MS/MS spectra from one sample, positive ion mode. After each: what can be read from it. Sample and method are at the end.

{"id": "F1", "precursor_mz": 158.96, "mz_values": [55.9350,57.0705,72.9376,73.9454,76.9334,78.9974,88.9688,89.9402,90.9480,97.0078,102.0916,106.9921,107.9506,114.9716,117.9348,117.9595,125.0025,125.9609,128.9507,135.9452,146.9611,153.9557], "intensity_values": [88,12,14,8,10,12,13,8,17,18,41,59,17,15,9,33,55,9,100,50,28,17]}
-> Likely inorganic or metal-containing ion. Confidence 0.80. Eluted at 3.9 min.

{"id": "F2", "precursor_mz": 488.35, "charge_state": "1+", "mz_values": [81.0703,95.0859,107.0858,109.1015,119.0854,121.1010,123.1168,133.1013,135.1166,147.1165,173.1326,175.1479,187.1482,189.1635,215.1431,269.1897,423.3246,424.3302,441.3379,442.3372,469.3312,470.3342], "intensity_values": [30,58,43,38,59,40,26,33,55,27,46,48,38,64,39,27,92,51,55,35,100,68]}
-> Fragments with one fitting formula: 173.1326 C13H17+, 123.1168 C9H15+, 119.0854 C9H11+, 109.1015 C8H13+, 107.0858 C8H11+, 95.0859 C7H11+, 81.0703 C6H9+. No confident formula. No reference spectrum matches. Eluted at 4.0 min.

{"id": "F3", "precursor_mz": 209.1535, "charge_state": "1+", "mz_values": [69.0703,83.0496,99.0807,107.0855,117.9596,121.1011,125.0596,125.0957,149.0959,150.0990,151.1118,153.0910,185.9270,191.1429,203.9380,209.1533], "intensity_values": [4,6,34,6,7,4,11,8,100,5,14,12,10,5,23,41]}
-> Fragments with one fitting formula: 151.1118 C10H15O+, 149.0959 C10H13O+, 125.0596 C7H9O2+, 107.0855 C8H11+, 99.0807 C6H11O+, 83.0496 C5H7O+. No confident formula. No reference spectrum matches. Eluted at 4.0 min.

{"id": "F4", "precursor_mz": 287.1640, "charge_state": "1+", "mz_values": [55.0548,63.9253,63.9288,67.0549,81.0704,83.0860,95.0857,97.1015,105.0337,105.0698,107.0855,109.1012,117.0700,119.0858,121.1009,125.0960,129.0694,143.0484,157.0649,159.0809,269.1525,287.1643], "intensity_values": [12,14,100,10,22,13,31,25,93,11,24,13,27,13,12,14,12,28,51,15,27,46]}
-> Fragments with one fitting formula: 129.0694 C10H9+, 125.0960 C8H13O+, 119.0858 C9H11+, 117.0700 C9H9+, 109.1012 C8H13+, 107.0855 C8H11+, 105.0698 C8H9+, 97.1015 C7H13+, 95.0857 C7H11+, 83.0860 C6H11+, 81.0704 C6H9+, 67.0549 C5H7+, 55.0548 C4H7+. No confident formula. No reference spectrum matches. Eluted at 4.0 min.

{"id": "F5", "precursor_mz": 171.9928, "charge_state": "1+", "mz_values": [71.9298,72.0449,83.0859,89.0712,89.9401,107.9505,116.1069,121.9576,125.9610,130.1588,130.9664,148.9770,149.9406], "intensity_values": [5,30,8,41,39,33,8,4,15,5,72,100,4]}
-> Likely inorganic or metal-containing ion. Confidence 0.80. Eluted at 4.1 min.

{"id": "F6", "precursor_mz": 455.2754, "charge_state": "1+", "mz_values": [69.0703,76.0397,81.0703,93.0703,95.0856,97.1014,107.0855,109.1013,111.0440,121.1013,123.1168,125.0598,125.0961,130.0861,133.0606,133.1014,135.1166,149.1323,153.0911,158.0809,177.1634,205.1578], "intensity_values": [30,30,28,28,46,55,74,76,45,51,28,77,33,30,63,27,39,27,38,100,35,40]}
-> Fragments with one fitting formula: 149.1323 C11H17+, 130.0861 C6H12NO2+, 125.0961 C8H13O+, 125.0598 C7H9O2+, 123.1168 C9H15+, 111.0440 C6H7O2+, 109.1013 C8H13+, 107.0855 C8H11+, 97.1014 C7H13+, 95.0856 C7H11+, 93.0703 C7H9+, 81.0703 C6H9+, 76.0397 C2H6NO2+, 69.0703 C5H9+. No confident formula. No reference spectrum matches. Eluted at 4.1 min.

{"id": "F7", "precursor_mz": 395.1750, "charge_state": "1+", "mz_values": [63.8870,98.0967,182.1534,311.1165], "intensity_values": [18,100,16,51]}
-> Fragments with one fitting formula: 98.0967 C6H12N+. No confident formula. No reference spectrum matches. Eluted at 4.1 min.

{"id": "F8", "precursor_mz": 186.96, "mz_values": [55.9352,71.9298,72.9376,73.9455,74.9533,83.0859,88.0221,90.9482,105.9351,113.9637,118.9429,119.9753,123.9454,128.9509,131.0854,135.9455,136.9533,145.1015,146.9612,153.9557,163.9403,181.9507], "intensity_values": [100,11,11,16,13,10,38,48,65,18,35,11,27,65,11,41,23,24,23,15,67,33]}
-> Likely inorganic or metal-containing ion. Confidence 0.80. Eluted at 4.1 min.

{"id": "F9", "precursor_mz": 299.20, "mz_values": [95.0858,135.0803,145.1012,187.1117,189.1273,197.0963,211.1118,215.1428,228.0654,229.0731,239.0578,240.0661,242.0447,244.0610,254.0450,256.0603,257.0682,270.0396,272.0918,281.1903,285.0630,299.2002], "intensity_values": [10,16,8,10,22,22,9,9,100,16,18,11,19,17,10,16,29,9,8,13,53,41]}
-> Fragments with one fitting formula: 135.0803 C9H11O+, 95.0858 C7H11+. No confident formula. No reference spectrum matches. Eluted at 4.1 min.

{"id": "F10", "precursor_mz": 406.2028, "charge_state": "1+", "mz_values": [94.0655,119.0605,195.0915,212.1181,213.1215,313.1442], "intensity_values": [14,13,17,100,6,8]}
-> Fragments with one fitting formula: 119.0605 C7H7N2+, 94.0655 C6H8N+. No confident formula. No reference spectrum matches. Eluted at 4.2 min.

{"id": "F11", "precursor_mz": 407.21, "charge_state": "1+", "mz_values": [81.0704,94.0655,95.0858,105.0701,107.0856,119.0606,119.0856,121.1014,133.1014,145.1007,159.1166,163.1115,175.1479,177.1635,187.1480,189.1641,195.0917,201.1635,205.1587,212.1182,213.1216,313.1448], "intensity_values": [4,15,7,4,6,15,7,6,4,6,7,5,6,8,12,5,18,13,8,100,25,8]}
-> Fragments with one fitting formula: 159.1166 C12H15+, 119.0856 C9H11+, 119.0606 C7H7N2+, 107.0856 C8H11+, 95.0858 C7H11+, 94.0655 C6H8N+. No confident formula. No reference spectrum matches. Eluted at 4.2 min.

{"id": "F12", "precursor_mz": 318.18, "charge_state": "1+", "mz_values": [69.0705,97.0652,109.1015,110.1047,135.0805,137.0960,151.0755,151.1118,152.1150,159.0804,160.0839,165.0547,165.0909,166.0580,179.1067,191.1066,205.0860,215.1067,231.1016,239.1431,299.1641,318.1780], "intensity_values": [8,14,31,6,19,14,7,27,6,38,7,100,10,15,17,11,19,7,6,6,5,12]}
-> Fragments with one fitting formula: 151.1118 C10H15O+, 137.0960 C9H13O+, 135.0805 C9H11O+, 109.1015 C8H13+, 97.0652 C6H9O+, 69.0705 C5H9+. No confident formula. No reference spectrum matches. Eluted at 4.2 min.

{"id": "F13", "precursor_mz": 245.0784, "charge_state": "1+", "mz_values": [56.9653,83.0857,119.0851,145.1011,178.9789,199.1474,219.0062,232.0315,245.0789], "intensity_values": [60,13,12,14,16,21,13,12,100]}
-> Fragments with one fitting formula: 119.0851 C9H11+, 83.0857 C6H11+. No confident formula. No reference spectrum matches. Eluted at 4.2 min.

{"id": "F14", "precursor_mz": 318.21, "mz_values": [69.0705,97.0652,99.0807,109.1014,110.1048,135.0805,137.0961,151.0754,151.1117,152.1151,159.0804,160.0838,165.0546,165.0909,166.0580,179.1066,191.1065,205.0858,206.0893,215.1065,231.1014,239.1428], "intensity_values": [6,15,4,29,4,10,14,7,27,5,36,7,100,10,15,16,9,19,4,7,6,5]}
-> Fragments with one fitting formula: 109.1014 C8H13+, 97.0652 C6H9O+, 69.0705 C5H9+. No confident formula. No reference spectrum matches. Eluted at 4.2 min.

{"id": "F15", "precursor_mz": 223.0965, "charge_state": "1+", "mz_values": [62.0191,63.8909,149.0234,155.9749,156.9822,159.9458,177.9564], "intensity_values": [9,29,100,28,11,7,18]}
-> No confident formula. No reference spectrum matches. Eluted at 4.2 min.

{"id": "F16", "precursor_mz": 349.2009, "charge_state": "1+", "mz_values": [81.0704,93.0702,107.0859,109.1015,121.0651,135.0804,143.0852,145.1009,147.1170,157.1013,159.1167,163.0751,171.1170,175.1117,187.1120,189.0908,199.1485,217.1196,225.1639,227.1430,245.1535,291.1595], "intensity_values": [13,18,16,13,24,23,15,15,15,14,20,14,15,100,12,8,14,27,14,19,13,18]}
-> Fragments with one fitting formula: 171.1170 C13H15+, 159.1167 C12H15+, 157.1013 C12H13+, 143.0852 C11H11+, 135.0804 C9H11O+, 121.0651 C8H9O+, 109.1015 C8H13+, 107.0859 C8H11+, 93.0702 C7H9+, 81.0704 C6H9+. No confident formula. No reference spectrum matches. Eluted at 4.2 min.

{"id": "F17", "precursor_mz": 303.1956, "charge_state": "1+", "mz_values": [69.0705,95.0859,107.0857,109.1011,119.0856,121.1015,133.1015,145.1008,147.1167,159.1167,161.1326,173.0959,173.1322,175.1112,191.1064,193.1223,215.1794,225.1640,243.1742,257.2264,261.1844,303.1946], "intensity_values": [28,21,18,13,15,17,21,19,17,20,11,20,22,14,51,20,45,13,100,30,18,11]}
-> Fragments with one fitting formula: 173.1322 C13H17+, 161.1326 C12H17+, 159.1167 C12H15+, 119.0856 C9H11+, 109.1011 C8H13+, 107.0857 C8H11+, 95.0859 C7H11+, 69.0705 C5H9+. No confident formula. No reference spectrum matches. Eluted at 4.2 min.

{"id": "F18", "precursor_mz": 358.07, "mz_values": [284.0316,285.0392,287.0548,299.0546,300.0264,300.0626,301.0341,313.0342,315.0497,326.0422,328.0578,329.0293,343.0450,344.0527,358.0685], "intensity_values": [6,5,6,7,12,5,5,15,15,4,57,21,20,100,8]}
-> Likely iron adduct ion: FeC14H22O7+. Confidence 0.90. Eluted at 4.3 min.

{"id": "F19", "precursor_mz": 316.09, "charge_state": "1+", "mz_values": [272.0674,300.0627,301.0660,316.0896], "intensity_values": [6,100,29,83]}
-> C17H15O6+; most likely C17H14O6 as [M+H]+. No structure assigned. Likely class: Flavonoids. The selected precursor is its M+1 isotope peak. Confidence 0.72. Eluted at 4.3 min.

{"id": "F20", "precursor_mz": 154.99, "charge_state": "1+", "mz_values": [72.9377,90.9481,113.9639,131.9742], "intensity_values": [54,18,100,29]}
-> Likely inorganic or metal-containing ion. Confidence 0.80. Eluted at 4.3 min.

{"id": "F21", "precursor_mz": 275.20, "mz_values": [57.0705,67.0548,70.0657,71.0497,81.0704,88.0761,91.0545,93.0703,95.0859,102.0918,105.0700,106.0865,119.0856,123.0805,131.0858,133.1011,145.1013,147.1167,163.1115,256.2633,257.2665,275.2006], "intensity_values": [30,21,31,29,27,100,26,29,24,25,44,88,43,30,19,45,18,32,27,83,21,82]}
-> Fragments with one fitting formula: 131.0858 C10H11+, 123.0805 C8H11O+, 119.0856 C9H11+, 105.0700 C8H9+, 95.0859 C7H11+, 93.0703 C7H9+, 91.0545 C7H7+, 81.0704 C6H9+, 71.0497 C4H7O+, 70.0657 C4H8N+, 67.0548 C5H7+, 57.0705 C4H9+. Commonly read as 91.0545 (benzyl or tropylium), 70.0657 (proline immonium), though other structures fit. No confident formula. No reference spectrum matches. Eluted at 4.3 min.

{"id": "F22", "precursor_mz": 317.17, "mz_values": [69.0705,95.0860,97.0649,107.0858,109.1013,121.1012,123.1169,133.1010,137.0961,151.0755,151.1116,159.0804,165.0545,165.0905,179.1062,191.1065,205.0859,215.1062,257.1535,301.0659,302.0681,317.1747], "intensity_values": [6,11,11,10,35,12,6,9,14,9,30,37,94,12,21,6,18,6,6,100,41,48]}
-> Fragments with one fitting formula: 137.0961 C9H13O+, 123.1169 C9H15+, 109.1013 C8H13+, 107.0858 C8H11+, 97.0649 C6H9O+, 95.0860 C7H11+, 69.0705 C5H9+. No confident formula. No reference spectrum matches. Eluted at 4.3 min.

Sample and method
Species: Euphorbiaceae
Acquired on: Q-Exactive Plus
Preparation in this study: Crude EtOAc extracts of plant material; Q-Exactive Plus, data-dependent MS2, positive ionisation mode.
Run details: method: Q-Exactive Plus, ddMS2, positive mode; material: plant crude extract; extract: ethyl acetate; setting: New Caledonia
Data set: New Caledonian Euphorbiaceae part1
Keywords: euphorbiaceae, new-caledonia
